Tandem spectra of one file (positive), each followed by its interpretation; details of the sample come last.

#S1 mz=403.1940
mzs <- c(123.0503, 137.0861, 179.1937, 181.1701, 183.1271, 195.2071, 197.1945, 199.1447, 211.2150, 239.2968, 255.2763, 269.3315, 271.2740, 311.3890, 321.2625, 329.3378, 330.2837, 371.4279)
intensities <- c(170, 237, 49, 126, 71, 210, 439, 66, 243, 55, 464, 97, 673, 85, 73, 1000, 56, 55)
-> Ion formula probably C17H32NaO9+. A better scan would help confirm this. Much of the strong signal is not assigned to this ion. tR 3.3 min.

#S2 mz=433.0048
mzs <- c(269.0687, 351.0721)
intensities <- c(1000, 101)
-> Probably not a sample metabolite as such: salt cluster ion, C10H15O10Na6+. A better scan would help confirm this. tR 3.3 min.

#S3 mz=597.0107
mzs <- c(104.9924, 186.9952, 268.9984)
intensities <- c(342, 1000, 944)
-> Probably not a sample metabolite as such: salt cluster ion, C14H21O14Na8+. tR 3.3 min.

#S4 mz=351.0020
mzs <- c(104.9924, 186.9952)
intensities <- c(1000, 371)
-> Probably not a sample metabolite as such: salt cluster ion, C8H12O8Na5+. tR 3.3 min.

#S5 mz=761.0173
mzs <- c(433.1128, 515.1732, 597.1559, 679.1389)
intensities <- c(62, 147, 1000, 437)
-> Probably not a sample metabolite as such: salt cluster ion, C18H27O18Na10+. A better scan would help confirm this. tR 3.3 min.

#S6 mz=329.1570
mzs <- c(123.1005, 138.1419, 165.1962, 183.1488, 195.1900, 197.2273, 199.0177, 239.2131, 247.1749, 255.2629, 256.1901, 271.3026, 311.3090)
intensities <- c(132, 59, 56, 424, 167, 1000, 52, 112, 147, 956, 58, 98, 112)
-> Ion formula probably C14H26NaO7+. A better scan would help confirm this. Much of the strong signal is not assigned to this ion. tR 3.4 min.

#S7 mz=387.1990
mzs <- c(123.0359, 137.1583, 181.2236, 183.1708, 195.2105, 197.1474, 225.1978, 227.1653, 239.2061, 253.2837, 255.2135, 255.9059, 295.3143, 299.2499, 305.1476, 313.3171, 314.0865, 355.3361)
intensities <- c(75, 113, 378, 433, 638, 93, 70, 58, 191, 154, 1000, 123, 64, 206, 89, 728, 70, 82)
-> Ion formula probably C17H32NaO8+. A better scan would help confirm this. Much of the strong signal is not assigned to this ion. tR 3.4 min.

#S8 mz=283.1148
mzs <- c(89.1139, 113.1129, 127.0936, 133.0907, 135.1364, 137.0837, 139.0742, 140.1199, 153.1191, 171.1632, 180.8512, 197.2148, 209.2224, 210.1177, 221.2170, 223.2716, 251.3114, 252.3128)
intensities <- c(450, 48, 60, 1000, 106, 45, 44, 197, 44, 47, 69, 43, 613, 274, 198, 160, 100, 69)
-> Ion formula probably C12H20NaO6+. A better scan would help confirm this. Much of the strong signal is not assigned to this ion. tR 3.5 min.

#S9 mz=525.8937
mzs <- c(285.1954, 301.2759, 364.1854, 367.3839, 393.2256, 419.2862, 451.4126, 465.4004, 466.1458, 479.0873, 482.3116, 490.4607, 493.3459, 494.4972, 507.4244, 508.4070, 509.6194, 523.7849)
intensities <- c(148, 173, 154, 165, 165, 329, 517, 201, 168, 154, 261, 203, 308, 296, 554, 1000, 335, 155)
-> Likely inorganic or metal-containing ion. A better scan would help confirm this. tR 3.5 min.

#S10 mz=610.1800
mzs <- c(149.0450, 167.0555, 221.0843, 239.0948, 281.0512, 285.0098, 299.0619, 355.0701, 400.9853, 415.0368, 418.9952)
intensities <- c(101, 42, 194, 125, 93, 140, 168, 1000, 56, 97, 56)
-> Likely siloxane background ion. A better scan would help confirm this. tR 3.6 min.

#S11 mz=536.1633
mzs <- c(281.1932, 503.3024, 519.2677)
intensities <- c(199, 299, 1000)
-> Likely siloxane background ion. A better scan would help confirm this. tR 3.6 min.

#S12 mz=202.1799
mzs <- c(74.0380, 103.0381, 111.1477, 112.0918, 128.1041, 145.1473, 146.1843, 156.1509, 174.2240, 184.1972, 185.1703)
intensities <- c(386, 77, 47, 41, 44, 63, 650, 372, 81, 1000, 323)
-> The ion is C11H24NO2+. Much of the strong signal is not assigned to this ion. tR 3.8 min.

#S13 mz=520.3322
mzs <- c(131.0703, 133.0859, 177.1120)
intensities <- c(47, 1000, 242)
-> Likely undecaethylene glycol, OCCOCCOCCOCCOCCOCCOCCOCCOCCOCCOCCO (C22H46O12, [M+NH4]+). Likely class: Organooxygen compounds. tR 3.8 min.
Structure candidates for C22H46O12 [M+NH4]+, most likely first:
  undecaethylene glycol, OCCOCCOCCOCCOCCOCCOCCOCCOCCOCCOCCO 87%
  none of these 13%
Peaks:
  m/z 131.0703 C6H11O3+
  m/z 133.0859 C6H13O3+
  m/z 177.1120 C8H17O4+

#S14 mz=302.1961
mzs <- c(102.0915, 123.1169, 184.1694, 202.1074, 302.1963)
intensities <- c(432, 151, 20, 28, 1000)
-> [M+H]+ of C15H27NO5; a weak lead is CC1(C)CC(OC(=O)CCC(=O)O)CC(C)(C)N1CCO or something close to it. tR 3.9 min.
Structure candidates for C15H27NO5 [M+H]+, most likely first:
  CC1(C)CC(OC(=O)CCC(=O)O)CC(C)(C)N1CCO 38%
  CC1(C)CC(O)CC(C)(C)N1CCOC(=O)CCC(=O)O 5%
  CCON1C(C)(C)CC(OC(=O)CCC(=O)O)CC1(C)C 4%
  CC(O)N1C(C)(C)CC(OC(=O)CCC(=O)O)CC1(C)C 3%
  none of these 50%
Peaks:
  m/z 102.0915 C5H12NO+
  m/z 123.1169 C9H15+
  m/z 184.1694 C11H22NO+
  m/z 202.1074 C9H16NO4+
  m/z 302.1963 C15H28NO5+ (precursor)

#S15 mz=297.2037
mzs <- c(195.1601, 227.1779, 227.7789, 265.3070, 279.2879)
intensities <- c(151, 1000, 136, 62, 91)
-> Ion formula probably C15H30NaO4+. tR 3.9 min.

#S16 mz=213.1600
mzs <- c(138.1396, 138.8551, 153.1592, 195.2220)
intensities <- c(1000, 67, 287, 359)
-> Tentatively Brivaracetam, CCCC1CC(=O)N(C(CC)C(N)=O)C1 (C11H20N2O2, [M+H]+). tR 4.0 min.
Structure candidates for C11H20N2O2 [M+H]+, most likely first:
  Brivaracetam, CCCC1CC(=O)N(C(CC)C(N)=O)C1 53%
  none of these 47%

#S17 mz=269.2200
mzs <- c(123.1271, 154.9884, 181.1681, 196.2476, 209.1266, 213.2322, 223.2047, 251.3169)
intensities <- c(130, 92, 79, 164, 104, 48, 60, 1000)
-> Ion formula probably C15H29N2O2+. A better scan would help confirm this. Much of the strong signal is not assigned to this ion. tR 4.0 min.

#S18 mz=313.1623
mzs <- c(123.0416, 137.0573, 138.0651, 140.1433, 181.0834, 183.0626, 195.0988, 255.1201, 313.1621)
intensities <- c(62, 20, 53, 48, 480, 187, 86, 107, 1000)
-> Likely formula C14H26O6 ([M+Na]+, ion C14H26NaO6+). tR 4.1 min.
Peaks:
  m/z 123.0416 C5H8NaO2+
  m/z 137.0573 C6H10NaO2+
  m/z 181.0834 C8H14NaO3+
  m/z 183.0626 C7H12NaO4+
  m/z 195.0988 C9H16NaO3+
  m/z 255.1201 C11H20NaO5+
  m/z 313.1621 C14H26NaO6+ (precursor)

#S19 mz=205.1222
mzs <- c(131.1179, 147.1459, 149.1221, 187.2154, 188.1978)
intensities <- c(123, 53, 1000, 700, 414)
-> Ion formula probably C13H17O2+. A better scan would help confirm this. Much of the strong signal is not assigned to this ion. tR 4.1 min.

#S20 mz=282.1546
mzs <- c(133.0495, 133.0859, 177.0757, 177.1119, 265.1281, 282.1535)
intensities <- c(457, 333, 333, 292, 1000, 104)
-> Tentatively 1,3,6,9,12,15-hexaoxacycloheptadecan-2-one, O=C1OCCOCCOCCOCCOCCO1 (C11H20O7, [M+NH4]+). Likely class: Organic carbonic acids and derivatives. tR 4.1 min.
Structure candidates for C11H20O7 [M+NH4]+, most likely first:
  1,3,6,9,12,15-hexaoxacycloheptadecan-2-one, O=C1OCCOCCOCCOCCOCCO1 69%
  1,3,6,9,12,15-hexaoxacycloheptadecan-4-one, O=C1COCCOCCOCCOCCOCO1 3%
  none of these 28%
Peaks:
  m/z 133.0495 C5H9O4+
  m/z 133.0859 C6H13O3+
  m/z 177.0757 C7H13O5+
  m/z 177.1119 C8H17O4+
  m/z 265.1281 C11H21O7+
  m/z 282.1535 C11H24NO7+ (precursor)

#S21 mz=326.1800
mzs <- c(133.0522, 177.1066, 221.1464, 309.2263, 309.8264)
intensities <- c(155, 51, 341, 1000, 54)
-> The ion is C13H28NO8+. A better scan would help confirm this. Much of the strong signal is not assigned to this ion. tR 4.2 min.

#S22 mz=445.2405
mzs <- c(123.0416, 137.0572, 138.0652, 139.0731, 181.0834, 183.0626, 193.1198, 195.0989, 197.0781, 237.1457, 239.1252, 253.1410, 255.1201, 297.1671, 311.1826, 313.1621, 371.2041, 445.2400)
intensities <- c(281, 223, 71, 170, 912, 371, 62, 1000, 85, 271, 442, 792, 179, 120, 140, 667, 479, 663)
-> Ion formula probably C20H38NaO9+. tR 4.3 min.
Peaks:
  m/z 123.0416 C5H8NaO2+
  m/z 137.0572 C6H10NaO2+
  m/z 139.0731 C6H12NaO2+
  m/z 181.0834 C8H14NaO3+
  m/z 183.0626 C7H12NaO4+
  m/z 193.1198 C10H18NaO2+
  m/z 195.0989 C9H16NaO3+
  m/z 197.0781 C8H14NaO4+
  m/z 237.1457 C12H22NaO3+
  m/z 239.1252 C11H20NaO4+
  m/z 253.1410 C12H22NaO4+
  m/z 255.1201 C11H20NaO5+
  m/z 297.1671 C14H26NaO5+
  m/z 311.1826 C15H28NaO5+
  m/z 313.1621 C14H26NaO6+
  m/z 371.2041 C17H32NaO7+
  m/z 445.2400 C20H38NaO9+ (precursor)

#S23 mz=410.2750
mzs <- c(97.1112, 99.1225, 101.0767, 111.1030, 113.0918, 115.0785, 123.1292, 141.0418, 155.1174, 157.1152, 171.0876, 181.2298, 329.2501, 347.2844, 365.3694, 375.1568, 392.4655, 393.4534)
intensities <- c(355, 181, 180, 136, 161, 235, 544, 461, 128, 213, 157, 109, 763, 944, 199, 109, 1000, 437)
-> Ion formula probably C19H40NO8+. A better scan would help confirm this. Much of the strong signal is not assigned to this ion. tR 4.3 min.

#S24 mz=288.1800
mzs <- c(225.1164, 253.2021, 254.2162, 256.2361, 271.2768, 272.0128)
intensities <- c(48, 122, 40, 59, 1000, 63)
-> The ion is C14H26NO5+. A better scan would help confirm this. Much of the strong signal is not assigned to this ion. tR 4.3 min.

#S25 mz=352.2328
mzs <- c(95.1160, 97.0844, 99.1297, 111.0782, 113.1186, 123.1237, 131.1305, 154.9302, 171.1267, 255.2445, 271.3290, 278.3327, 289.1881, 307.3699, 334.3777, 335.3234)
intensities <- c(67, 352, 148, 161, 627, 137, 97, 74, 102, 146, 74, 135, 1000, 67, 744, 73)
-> The ion is C16H34NO7+. A better scan would help confirm this. Much of the strong signal is not assigned to this ion. tR 4.3 min.

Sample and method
Source: Homo sapiens
Acquired on: LTQ Orbitrap Velos
Material: primary human airway epithelial cells
Method: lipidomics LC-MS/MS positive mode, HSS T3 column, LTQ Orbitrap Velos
Treatment: icMERS-CoV infection
Time: 12 h
Data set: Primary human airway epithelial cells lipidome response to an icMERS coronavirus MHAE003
